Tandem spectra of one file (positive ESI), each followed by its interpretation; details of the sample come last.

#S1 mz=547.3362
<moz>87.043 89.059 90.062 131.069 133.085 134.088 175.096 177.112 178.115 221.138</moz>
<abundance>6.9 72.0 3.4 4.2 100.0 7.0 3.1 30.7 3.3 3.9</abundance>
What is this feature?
[M+H]+ of C24H50O13; best candidate, uncertain: dodecaethylene glycol, OCCOCCOCCOCCOCCOCCOCCOCCOCCOCCOCCOCCO. Likely class: Organooxygen compounds. It comes off at 3.3 min.
Peak assignments: 177.112: C8H17O4+ | 133.085: C6H13O3+ | 131.069: C6H11O3+ | 89.059: C4H9O2+ | 87.043: C4H7O2+
Ranked candidates for C24H50O13 [M+H]+: dodecaethylene glycol, OCCOCCOCCOCCOCCOCCOCCOCCOCCOCCOCCOCCO (0.70) | none of these (0.30)

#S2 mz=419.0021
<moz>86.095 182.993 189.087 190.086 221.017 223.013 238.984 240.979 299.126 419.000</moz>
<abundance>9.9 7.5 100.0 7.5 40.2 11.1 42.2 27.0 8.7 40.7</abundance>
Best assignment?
Tentative composition C12H19Cl3NaO8+. Likely class: Organooxygen compounds. It comes off at 2.5 min.
Ranked candidates for C12H19Cl3O8 [M+Na]+: Sucralose, OCC1OC(OC2(CCl)OC(CCl)C(O)C2O)C(O)C(O)C1Cl (0.26) | OCC1OC(CCl)(OC2OC(CCl)C(Cl)C(O)C2O)C(O)C1O (0.11) | OC1C(CCl)OC(OC2(CCl)OC(CCl)C(O)C2O)C(O)C1O (0.08) | OCC1(OC2OC(CCl)C(Cl)C(O)C2O)OC(CCl)C(O)C1O (0.08) | CC1(OC2OC(CO)C(Cl)C(O)C2O)OC(C(Cl)Cl)C(O)C1O (0.03) | none of these (0.44)

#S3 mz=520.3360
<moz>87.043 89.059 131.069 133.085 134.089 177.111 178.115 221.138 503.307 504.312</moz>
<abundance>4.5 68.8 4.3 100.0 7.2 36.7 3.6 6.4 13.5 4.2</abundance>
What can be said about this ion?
[M+NH4]+ of C22H46O12, probably undecaethylene glycol, OCCOCCOCCOCCOCCOCCOCCOCCOCCOCCOCCO. Likely class: Organooxygen compounds. It comes off at 3.2 min.
Peak assignments: 177.111: C8H17O4+ | 133.085: C6H13O3+ | 131.069: C6H11O3+ | 89.059: C4H9O2+ | 87.043: C4H7O2+
Ranked candidates for C22H46O12 [M+NH4]+: undecaethylene glycol, OCCOCCOCCOCCOCCOCCOCCOCCOCCOCCOCCO (0.85) | none of these (0.15)

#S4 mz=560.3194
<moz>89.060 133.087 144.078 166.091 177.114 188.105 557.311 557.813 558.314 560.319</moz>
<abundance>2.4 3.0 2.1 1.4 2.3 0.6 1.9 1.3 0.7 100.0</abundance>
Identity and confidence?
Tentatively Glu-CA, CC(CCC(=O)NC(CCC(=O)O)C(=O)O)C1CCC2C3C(O)CC4CC(O)CCC4(C)C3CC(O)C12C or a related isomer (C29H47NO8, [M+Na]+). Another ion of the same compound would help confirm this. It comes off at 4.0 min.

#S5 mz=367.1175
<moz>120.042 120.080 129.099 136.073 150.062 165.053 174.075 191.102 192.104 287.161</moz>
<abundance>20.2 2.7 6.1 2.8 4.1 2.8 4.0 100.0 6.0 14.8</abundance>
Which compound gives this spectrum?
Ion C14H19N6O4S+, likely [M+H]+ of C14H18N6O4S; structure open. It comes off at 2.4 min.
Peak assignments: 287.161: C14H19N6O+
Ranked candidates for C14H18N6O4S [M+H]+: Nc1nc(NC2CC2)c2ncn(C3C=CC(COS(=O)(=O)O)C3)c2n1 (in silico) (0.20) | none of these (0.80)

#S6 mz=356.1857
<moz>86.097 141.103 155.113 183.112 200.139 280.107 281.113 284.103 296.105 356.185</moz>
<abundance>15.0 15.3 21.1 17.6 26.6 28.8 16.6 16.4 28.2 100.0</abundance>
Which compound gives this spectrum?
Tentative composition C21H26NO4+. It comes off at 2.9 min.
Peak assignments: 356.185: precursor | 281.113: C18H17O3+ | 86.097: C5H12N+

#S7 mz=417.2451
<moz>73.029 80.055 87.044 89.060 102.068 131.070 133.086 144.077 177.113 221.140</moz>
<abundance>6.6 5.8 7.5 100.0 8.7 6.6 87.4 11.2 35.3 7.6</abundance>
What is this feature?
Likely magnesium adduct ion: MgC13H37N4O9+. It comes off at 3.7 min.

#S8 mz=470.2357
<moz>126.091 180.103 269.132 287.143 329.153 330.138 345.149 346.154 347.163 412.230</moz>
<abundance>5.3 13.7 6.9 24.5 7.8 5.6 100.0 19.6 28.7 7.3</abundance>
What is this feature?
Tentative composition C20H40NO9S+. Another ion of the same compound would help confirm this. Much of the strong signal is not assigned to this ion. It comes off at 4.3 min.

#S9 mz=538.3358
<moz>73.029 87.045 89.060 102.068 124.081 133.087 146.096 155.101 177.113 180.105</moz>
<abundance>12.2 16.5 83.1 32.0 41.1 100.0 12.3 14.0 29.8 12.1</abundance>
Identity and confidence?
Likely Glu-CA, CC(CCC(=O)NC(CCC(=O)O)C(=O)O)C1CCC2C3C(O)CC4CC(O)CCC4(C)C3CC(O)C12C or a close isomer (C29H47NO8, [M+H]+). Likely class: Steroids and steroid derivatives. A better scan would help confirm this. It comes off at 4.0 min.
Peak assignments: 146.096: C10H12N+ | 87.045: C4H7O2+ | 73.029: C3H5O2+
Ranked candidates for C29H47NO8 [M+H]+: Glu-CA, CC(CCC(=O)NC(CCC(=O)O)C(=O)O)C1CCC2C3C(O)CC4CC(O)CCC4(C)C3CC(O)C12C (0.30) | none of these (0.70)

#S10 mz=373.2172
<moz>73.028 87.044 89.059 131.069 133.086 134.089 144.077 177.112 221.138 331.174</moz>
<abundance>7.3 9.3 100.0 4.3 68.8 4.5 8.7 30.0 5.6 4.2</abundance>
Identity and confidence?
Likely magnesium adduct ion: MgC17H35NO4S+. It comes off at 3.6 min.

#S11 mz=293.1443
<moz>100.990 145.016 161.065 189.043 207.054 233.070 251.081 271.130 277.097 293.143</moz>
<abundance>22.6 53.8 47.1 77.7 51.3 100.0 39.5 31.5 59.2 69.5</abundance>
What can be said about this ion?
Likely calcium adduct ion: CaC15H25O3+. It comes off at 3.3 min.

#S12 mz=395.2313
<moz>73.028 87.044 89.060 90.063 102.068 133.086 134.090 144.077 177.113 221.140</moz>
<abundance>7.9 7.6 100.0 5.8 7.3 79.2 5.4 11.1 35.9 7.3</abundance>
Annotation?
Likely magnesium adduct ion: MgC18H33N3O5+. It comes off at 3.7 min.

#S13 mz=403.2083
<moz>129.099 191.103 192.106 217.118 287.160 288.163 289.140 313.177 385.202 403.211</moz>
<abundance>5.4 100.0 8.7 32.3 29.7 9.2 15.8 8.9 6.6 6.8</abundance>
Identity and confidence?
Ion C19H27N6O4+, likely [M+H]+ of C19H26N6O4; structure open. It comes off at 2.7 min.
Peak assignments: 313.177: C16H21N6O+

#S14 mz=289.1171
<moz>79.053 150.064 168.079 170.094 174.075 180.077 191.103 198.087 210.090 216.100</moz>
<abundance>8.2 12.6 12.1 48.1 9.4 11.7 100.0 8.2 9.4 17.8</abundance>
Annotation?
Ion C15H17N2O4+, likely [M+H]+ of C15H16N2O4; structure open. A better scan would help confirm this. It comes off at 2.3 min.
Peak assignments: 216.100: C13H14NO2+ | 210.090: C14H12NO+ | 198.087: C13H12NO+ | 180.077: C13H10N+ | 174.075: C7H12NO4+ | 170.094: C12H12N+ | 168.079: C12H10N+ | 79.053: C6H7+
Ranked candidates for C15H16N2O4 [M+H]+: O=C(O)CCC1NC(C(=O)O)Cc2c1[nH]c1ccccc21 (0.44) | O=C(O)CCC1(C(=O)O)NCCc2c1[nH]c1ccccc21 (0.08) | none of these (0.48)

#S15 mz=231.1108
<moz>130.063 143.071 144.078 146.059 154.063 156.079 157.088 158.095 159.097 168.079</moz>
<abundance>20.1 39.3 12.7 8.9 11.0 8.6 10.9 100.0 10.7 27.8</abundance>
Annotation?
[M+H]+ of C13H14N2O2, probably Tetrahydroharman-3-carboxylic acid, CC1NC(C(=O)O)Cc2c1[nH]c1ccccc21. Likely class: Harmala alkaloids. It comes off at 2.2 min.
Peak assignments: 168.079: C12H10N+ | 158.095: C11H12N+ | 156.079: C11H10N+ | 154.063: C11H8N+ | 146.059: C9H8NO+ | 144.078: C10H10N+ | 130.063: C9H8N+ indolylmethyl (quinolinium)
Ranked candidates for C13H14N2O2 [M+H]+: Tetrahydroharman-3-carboxylic acid, CC1NC(C(=O)O)Cc2c1[nH]c1ccccc21 (0.73) | CC1c2c([nH]c3ccccc23)CNC1C(=O)O (0.04) | none of these (0.23)

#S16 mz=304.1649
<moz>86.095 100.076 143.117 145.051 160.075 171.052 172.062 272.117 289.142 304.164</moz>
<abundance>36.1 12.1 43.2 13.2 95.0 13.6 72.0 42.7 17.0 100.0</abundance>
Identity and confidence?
Tentatively Val-trp, CC(C)C(N)C(=O)NC(Cc1c[nH]c2ccccc12)C(=O)O or a related isomer (C16H21N3O3, [M+H]+). Likely class: Carboxylic acids and derivatives. A better scan would help confirm this. It comes off at 3.0 min.
Peak assignments: 304.164: precursor | 171.052: C10H7N2O+ | 160.075: C10H10NO+ | 143.117: C7H15N2O+ | 100.076: C5H10NO+ | 86.095: C5H12N+
Ranked candidates for C16H21N3O3 [M+H]+: Val-trp, CC(C)C(N)C(=O)NC(Cc1c[nH]c2ccccc12)C(=O)O (0.58) | 2-(2-aminopentanoylamino)-3-(1H-indol-3-yl)propanoic acid, CCCC(N)C(=O)NC(Cc1c[nH]c2ccccc12)C(=O)O (0.06) | tryptophylvaline, CC(C)C(NC(=O)C(N)Cc1c[nH]c2ccccc12)C(=O)O (0.03) | none of these (0.33)

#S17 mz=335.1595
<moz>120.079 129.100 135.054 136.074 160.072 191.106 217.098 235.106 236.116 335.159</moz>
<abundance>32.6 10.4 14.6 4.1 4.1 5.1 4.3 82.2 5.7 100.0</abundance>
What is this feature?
Ion C17H23N2O5+, likely [M+H]+ of C17H22N2O5; structure open. A better scan would help confirm this. It comes off at 2.7 min.
Peak assignments: 335.159: precursor | 235.106: C12H15N2O3+ | 191.106: C12H15O2+ | 160.072: C10H10NO+ | 136.074: C8H10NO+ | 135.054: C7H7N2O+ | 129.100: C6H13N2O+ | 120.079: C8H10N+

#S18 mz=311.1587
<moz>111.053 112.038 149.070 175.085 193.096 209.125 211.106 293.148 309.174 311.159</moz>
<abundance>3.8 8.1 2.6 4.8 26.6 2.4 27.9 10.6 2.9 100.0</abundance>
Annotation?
Tentative composition C15H23N2O5+. It comes off at 2.5 min.
Peak assignments: 311.159: precursor | 293.148: C15H21N2O4+ | 211.106: C10H15N2O3+ | 209.125: C11H17N2O2+ | 193.096: C10H13N2O2+ | 175.085: C10H11N2O+ | 149.070: C8H9N2O+ | 112.038: C5H6NO2+ | 111.053: C5H7N2O+

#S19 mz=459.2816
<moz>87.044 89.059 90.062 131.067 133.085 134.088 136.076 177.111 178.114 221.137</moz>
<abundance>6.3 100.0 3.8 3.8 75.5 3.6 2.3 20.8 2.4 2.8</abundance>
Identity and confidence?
[M+H]+ of C20H42O11, probably decaethylene glycol, OCCOCCOCCOCCOCCOCCOCCOCCOCCOCCO. Likely class: Organooxygen compounds. It comes off at 3.1 min.
Peak assignments: 177.111: C8H17O4+ | 133.085: C6H13O3+ | 89.059: C4H9O2+ | 87.044: C4H7O2+
Ranked candidates for C20H42O11 [M+H]+: decaethylene glycol, OCCOCCOCCOCCOCCOCCOCCOCCOCCOCCO (0.89) | none of these (0.11)

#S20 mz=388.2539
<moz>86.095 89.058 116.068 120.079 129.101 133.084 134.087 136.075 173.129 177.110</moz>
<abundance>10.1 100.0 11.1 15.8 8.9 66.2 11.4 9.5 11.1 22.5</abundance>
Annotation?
[M+NH4]+ of C16H34O9, probably Octaethylene glycol, OCCOCCOCCOCCOCCOCCOCCOCCO. It comes off at 2.8 min.
Peak assignments: 177.110: C8H17O4+ | 173.129: C13H17+ | 133.084: C6H13O3+ | 89.058: C4H9O2+
Ranked candidates for C16H34O9 [M+NH4]+: Octaethylene glycol, OCCOCCOCCOCCOCCOCCOCCOCCO (0.81) | none of these (0.19)

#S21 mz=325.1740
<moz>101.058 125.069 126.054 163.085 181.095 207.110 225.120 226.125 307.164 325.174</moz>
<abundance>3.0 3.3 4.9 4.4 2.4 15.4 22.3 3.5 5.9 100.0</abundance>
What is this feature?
Tentative composition C16H25N2O5+. A better scan would help confirm this. It comes off at 2.7 min.
Peak assignments: 325.174: precursor | 307.164: C16H23N2O4+ | 225.120: C11H17N2O3+ | 207.110: C11H15N2O2+ | 181.095: C9H13N2O2+ | 163.085: C9H11N2O+ | 126.054: C6H8NO2+ | 125.069: C6H9N2O+ | 101.058: C5H9O2+

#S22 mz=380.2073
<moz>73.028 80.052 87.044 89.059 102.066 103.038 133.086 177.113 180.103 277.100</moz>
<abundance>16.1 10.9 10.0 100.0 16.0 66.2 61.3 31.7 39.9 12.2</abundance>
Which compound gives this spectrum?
Ion C20H30NO6+, likely [M+H]+ of C20H29NO6; structure open. A better scan would help confirm this. It comes off at 3.6 min.
Peak assignments: 133.086: C6H13O3+ | 103.038: C4H7O3+ | 89.059: C4H9O2+ | 87.044: C4H7O2+ | 73.028: C3H5O2+
Ranked candidates for C20H29NO6 [M+H]+: CC(Cc1ccc(C(C)C(=O)O)cc1)C(=O)OC(CC(=O)[O-])C[N+](C)(C)C (in silico) (0.08) | CC(Cc1ccc(C(C)C(=O)OC(CC(=O)[O-])C[N+](C)(C)C)cc1)C(=O)O (in silico) (0.04) | none of these (0.88)

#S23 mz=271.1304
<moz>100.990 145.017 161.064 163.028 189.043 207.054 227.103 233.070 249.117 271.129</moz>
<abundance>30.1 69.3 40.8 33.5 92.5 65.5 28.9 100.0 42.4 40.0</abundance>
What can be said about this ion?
Likely calcium adduct ion: CaC9H24N2O3Na+. It comes off at 3.2 min.

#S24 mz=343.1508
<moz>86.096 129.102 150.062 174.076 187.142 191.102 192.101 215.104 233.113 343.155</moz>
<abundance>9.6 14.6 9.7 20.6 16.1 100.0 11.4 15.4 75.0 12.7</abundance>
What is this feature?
Ion C16H19N6O3+, likely [M+H]+ of C16H18N6O3; structure open. It comes off at 2.8 min.
Peak assignments: 192.101: C11H14NO2+ | 191.102: C8H11N6+ | 174.076: C8H8N5+ | 129.102: C6H13N2O+ | 86.096: C5H12N+
Ranked candidates for C16H18N6O3 [M+H]+: CC(=O)Nc1nc(NC2CC2)c2ncn(C3C=CC(C(=O)O)C3)c2n1 (in silico) (0.18) | none of these (0.82)

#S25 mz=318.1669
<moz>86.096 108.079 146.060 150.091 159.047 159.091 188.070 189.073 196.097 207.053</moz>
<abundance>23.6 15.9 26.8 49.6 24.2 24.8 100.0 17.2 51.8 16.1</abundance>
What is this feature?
Tentative composition C18H24NO4+. A better scan would help confirm this. It comes off at 3.4 min.
Peak assignments: 196.097: C10H14NO3+ | 188.070: C11H10NO2+ | 150.091: C9H12NO+ | 146.060: C9H8NO+ | 108.079: C7H10N+ | 86.096: C5H12N+

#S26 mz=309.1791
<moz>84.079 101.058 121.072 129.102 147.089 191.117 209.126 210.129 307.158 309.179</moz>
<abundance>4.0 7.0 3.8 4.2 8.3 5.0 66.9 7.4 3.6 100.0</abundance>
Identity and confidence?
Tentative composition C16H25N2O4+. It comes off at 2.6 min.
Peak assignments: 309.179: precursor | 209.126: C11H17N2O2+ | 191.117: C11H15N2O+ | 147.089: C9H11N2+ | 129.102: C6H13N2O+ | 101.058: C5H9O2+ | 84.079: C5H10N+

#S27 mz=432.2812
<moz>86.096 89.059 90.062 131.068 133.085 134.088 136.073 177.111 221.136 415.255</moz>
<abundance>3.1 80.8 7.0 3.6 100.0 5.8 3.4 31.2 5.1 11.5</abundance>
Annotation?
[M+NH4]+ of C18H38O10, probably Nonaethylene glycol, OCCOCCOCCOCCOCCOCCOCCOCCOCCO. Likely class: Organooxygen compounds. It comes off at 3.0 min.
Peak assignments: 221.136: C10H21O5+ | 177.111: C8H17O4+ | 133.085: C6H13O3+ | 89.059: C4H9O2+
Ranked candidates for C18H38O10 [M+NH4]+: Nonaethylene glycol, OCCOCCOCCOCCOCCOCCOCCOCCOCCO (0.87) | none of these (0.13)

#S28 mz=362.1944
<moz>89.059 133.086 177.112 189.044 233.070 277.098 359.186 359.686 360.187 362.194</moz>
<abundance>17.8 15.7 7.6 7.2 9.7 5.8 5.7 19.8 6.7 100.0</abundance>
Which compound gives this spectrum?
Tentative composition C20H28NO5+. Another ion of the same compound would help confirm this. It comes off at 3.5 min.

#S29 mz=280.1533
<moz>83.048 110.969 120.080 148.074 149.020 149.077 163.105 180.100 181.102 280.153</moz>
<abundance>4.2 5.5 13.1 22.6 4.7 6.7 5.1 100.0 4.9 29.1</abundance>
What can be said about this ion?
Tentative composition C15H22NO4+. A better scan would help confirm this. It comes off at 2.4 min.
Peak assignments: 280.153: precursor | 180.100: C10H14NO2+ | 149.020: C8H5O3+ | 148.074: C9H10NO+ | 120.080: C8H10N+ | 83.048: C5H7O+

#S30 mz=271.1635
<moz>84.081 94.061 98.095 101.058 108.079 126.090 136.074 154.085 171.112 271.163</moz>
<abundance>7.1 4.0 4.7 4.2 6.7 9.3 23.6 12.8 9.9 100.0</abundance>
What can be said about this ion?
Tentative composition C13H23N2O4+. A better scan would help confirm this. It comes off at 2.1 min.
Peak assignments: 271.163: precursor | 171.112: C8H15N2O2+ | 154.085: C8H12NO2+ | 136.074: C8H10NO+ | 126.090: C7H12NO+ | 108.079: C7H10N+ | 101.058: C5H9O2+ | 98.095: C6H12N+ | 84.081: C5H10N+

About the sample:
Source: Homo sapiens
Mass spectrometer: maXis
Preparation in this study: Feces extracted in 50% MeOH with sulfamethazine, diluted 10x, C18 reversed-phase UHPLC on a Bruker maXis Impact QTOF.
Material: feces
Method: C18 RP-UHPLC, Bruker maXis Impact
Clinical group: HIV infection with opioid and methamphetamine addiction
Extract: 50% methanol
Treatment: no buffer
Data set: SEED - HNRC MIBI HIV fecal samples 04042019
